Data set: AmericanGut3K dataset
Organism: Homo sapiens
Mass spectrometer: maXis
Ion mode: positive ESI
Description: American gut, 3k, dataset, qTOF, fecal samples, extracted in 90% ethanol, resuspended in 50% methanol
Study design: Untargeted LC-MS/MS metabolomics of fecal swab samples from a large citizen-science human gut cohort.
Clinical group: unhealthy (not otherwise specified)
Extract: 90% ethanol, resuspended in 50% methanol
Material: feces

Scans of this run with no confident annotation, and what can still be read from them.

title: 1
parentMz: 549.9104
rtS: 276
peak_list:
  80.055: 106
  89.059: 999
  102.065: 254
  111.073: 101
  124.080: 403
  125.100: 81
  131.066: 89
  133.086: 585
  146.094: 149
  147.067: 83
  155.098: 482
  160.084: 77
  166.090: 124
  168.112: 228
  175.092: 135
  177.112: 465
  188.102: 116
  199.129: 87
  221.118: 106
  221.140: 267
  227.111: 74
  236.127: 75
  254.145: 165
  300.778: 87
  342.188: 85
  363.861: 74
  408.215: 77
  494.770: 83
Fragments with one fitting formula: 133.086 C6H13O3+, 102.065 C3H8N3O+, 89.059 C4H9O2+.

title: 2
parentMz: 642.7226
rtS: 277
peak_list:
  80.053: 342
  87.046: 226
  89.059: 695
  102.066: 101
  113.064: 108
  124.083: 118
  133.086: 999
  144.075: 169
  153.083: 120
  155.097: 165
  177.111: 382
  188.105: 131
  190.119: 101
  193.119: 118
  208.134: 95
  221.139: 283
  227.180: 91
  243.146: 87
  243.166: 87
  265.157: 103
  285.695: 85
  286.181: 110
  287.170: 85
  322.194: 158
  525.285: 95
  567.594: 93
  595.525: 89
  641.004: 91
Fragments with one fitting formula: 133.086 C6H13O3+, 102.066 C3H8N3O+, 89.059 C4H9O2+.

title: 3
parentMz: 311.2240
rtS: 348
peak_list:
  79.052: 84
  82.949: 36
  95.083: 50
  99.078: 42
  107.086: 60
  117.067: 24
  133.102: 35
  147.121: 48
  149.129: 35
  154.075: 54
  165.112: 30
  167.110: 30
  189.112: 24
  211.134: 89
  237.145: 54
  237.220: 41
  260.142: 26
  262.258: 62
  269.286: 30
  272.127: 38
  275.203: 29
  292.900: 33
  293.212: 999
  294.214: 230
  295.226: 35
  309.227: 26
Precursor loses H2O to 293.212. Fragments with one fitting formula: 107.086 C8H11+.

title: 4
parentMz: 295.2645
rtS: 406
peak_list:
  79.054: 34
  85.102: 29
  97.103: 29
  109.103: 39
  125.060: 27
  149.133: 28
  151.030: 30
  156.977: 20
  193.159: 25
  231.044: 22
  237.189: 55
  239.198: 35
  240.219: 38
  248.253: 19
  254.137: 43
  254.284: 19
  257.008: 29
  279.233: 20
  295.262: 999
Tentative composition C19H35O2+. A better scan would help confirm this.
